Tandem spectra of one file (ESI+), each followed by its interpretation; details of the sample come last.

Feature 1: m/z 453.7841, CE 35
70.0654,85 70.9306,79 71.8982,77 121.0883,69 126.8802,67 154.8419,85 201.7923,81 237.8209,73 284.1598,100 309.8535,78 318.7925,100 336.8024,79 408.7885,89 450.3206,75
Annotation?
Likely inorganic or metal-containing ion. The spectrum may be mixed. Retention time: 175 s.

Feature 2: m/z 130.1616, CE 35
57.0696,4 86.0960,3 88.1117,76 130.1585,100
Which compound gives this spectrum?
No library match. No formula scored well. The spectrum may be mixed. Retention time: 177 s.

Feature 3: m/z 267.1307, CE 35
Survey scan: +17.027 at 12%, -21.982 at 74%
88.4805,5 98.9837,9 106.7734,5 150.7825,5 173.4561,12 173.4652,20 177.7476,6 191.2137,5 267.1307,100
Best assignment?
Best ion formula, uncertain: C11H20N2NaO4+. A better scan would help confirm this. Retention time: 182 s.

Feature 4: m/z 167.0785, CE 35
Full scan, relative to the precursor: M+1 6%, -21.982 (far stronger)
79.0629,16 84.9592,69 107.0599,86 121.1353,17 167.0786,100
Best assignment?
Ion formula C6H12N2NaO2+; adduct and structure open. This ion alone may not settle the call. Retention time: 182 s.

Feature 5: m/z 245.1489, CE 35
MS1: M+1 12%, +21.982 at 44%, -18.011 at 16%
57.0696,12(C4H9+) 70.0648,20(C4H8N+) 74.0960,60(C4H12N+) 84.0440,100(C4H6NO+) 103.0382,6(C4H7O3+) 112.0752,45(C6H10NO+) 130.0494,73(C5H8NO3+) 139.1222,14(C8H15N2+) 140.1064,79(C8H14NO+) 157.1330,36(C8H17N2O+ loss of C3H4O3) 184.1689,33 185.1279,18(C9H17N2O2+ loss of C2H4O2) 186.1116,36(C9H16NO3+ loss of C2H5NO) 197.0317,8 199.1438,12(C10H19N2O2+ loss of CH2O2) 203.1383,20(C9H19N2O3+ loss of C2H2O) 237.2216,6 245.1487,10(C11H21N2O4+ (precursor))
What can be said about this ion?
[M+H]+ of C11H20N2O4; a weak lead is 2-acetamido-5-(butylamino)-5-oxopentanoic acid, CCCCNC(=O)CCC(NC(C)=O)C(=O)O or something close to it. Likely class: Carboxylic acids and derivatives. Retention time: 183 s.
Chance of each structure for C11H20N2O4 [M+H]+: 2-acetamido-5-(butylamino)-5-oxopentanoic acid, CCCCNC(=O)CCC(NC(C)=O)C(=O)O 0.36 | CC(=O)NC(CCC(=O)NCC(C)C)C(=O)O (in silico) 0.03 | not listed 0.61

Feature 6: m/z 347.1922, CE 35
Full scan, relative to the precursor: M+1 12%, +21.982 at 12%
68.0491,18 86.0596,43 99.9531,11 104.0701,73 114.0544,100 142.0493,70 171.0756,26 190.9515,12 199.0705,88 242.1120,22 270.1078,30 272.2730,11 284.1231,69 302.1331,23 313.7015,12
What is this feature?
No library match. No formula scored well. Neutral losses: C2H7N to 302.1331. Retention time: 191 s.

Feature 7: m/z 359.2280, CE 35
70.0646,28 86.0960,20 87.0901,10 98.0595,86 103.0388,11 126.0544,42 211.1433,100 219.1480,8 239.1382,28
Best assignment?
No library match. Tentative formulas, best first: C16H31N4O5+, score 0.67. Top candidate: [M+H]+ of C16H30N4O5. If C16H31N4O5+: fragments: 239.1382 C12H19N2O3+, 219.1480 C13H19N2O+, 211.1433 C11H19N2O2+, 126.0544 C6H8NO2+, 103.0388 C4H7O3+, 98.0595 C5H8NO+, 86.0960 C5H12N+, 70.0646 C4H8N+. Retention time: 191 s.

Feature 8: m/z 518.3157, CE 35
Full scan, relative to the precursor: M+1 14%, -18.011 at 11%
73.0280,23(C3H5O2+) 87.0437,40(C4H7O2+) 89.0592,100(C4H9O2+) 103.0385,33(C4H7O3+) 104.1422,21 133.0855,74(C6H13O3+) 172.1188,23 239.1792,20(C18H23+) 267.7425,19 404.1974,25
What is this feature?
Ion C22H48NO12+, likely [M+NH4]+ of C22H44O12; structure open. Retention time: 192 s.
Chance of each structure: COC(=O)CCOCCOCCOCCOCCOCCOCCOCCOCCOCCO as [M+NH4]+ 0.10 | OCCOCCOCCOCCOCCOC=COCCOCCOCCOCCOCCO as [M+NH4]+ (in silico) 0.07 | NOCCOCCOCCOCCOCCOCCOCCOCCOCCOCCOCCO as [M+H]+ 0.03 | not listed 0.80

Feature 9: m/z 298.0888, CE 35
83.9841,18(C3O3+•) 87.0436,41(C4H7O2+) 89.0594,18(C4H9O2+) 93.0501,13 103.0386,30(C4H7O3+) 121.0852,16(C5H13O3+) 207.0934,14 208.0570,18(C8H11NNaO4+ loss of C3H6O3) 226.0680,36(C8H13NNaO5+ loss of C3H4O2) 242.7960,14 253.1270,17 263.8668,14 298.0888,100(C11H17NNaO7+ (precursor))
What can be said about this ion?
Ion formula C11H17NNaO7+; adduct and structure open. A better scan would help confirm this. The spectrum may be mixed. Retention time: 201 s.
Chance of each structure for C11H17NO7 [M+Na]+: CC(O)=NC1C2OCC(O2)C(O)C1OC(C)C(=O)O 0.11 | CC(=O)NC1C2COC(O2)C(O)C1OC(C)C(=O)O 0.05 | not listed 0.84

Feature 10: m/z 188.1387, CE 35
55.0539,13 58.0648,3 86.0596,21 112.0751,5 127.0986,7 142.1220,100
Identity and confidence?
Ion C8H18N3O2+, likely [M+H]+ of C8H17N3O2; structure open. The spectrum may be mixed. Retention time: 201 s.

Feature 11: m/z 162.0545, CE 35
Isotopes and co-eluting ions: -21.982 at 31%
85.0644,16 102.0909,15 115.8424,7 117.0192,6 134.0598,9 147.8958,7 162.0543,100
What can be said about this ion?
Ion formula C9H8NO2+; adduct and structure open. A better scan would help confirm this. Retention time: 202 s.

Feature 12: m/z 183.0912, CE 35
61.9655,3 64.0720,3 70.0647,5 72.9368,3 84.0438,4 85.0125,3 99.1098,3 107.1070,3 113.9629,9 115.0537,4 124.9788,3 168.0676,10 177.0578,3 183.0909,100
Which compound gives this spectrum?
Ion C12H11N2+, likely [M+H]+ of C12H10N2; structure open. Retention time: 205 s.

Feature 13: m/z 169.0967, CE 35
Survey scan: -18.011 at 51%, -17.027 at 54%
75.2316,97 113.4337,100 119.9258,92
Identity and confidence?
Best ion formula, uncertain: C8H13N2O2+. A better scan would help confirm this. Much of the strong signal is not assigned to this ion. Retention time: 205 s.

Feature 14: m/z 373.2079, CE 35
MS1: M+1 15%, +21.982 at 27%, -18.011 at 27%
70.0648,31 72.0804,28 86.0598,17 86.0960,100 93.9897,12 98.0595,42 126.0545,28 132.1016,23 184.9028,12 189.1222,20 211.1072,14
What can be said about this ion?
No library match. Tentative formulas, best first: C14H34N2O7P+, score 0.10. Retention time: 207 s.

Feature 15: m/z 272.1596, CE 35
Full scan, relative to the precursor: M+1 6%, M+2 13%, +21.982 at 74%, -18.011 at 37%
68.0492,6(C4H6N+) 86.0596,100(C4H8NO+) 90.8416,3 107.1833,4 108.2217,3 131.0809,70(C5H11N2O2+) 133.7213,4 168.6918,3 173.4623,17 200.5775,3
Best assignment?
Ion C12H22N3O4+, likely [M+H]+ of C12H21N3O4; structure open. Likely class: Carboxylic acids and derivatives. Retention time: 209 s.

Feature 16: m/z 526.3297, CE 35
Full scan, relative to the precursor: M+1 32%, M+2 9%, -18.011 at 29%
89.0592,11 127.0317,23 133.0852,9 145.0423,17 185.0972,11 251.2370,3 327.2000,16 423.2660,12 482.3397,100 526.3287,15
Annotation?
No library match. Tentative formulas, best first: C27H48N3O5S+, score 0.10. Neutral losses: CO2 to 482.3397. Retention time: 211 s.

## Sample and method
Species: Homo sapiens
Mass spectrometer: Obitrap ID-X Tribrid
Sample metadata: method: HILIC, positive ESI, metabolomics; decomposition stage: Skeletonised; time: 790 days post-mortem; clinical group: deceased body donor; material: tibial bone
Title: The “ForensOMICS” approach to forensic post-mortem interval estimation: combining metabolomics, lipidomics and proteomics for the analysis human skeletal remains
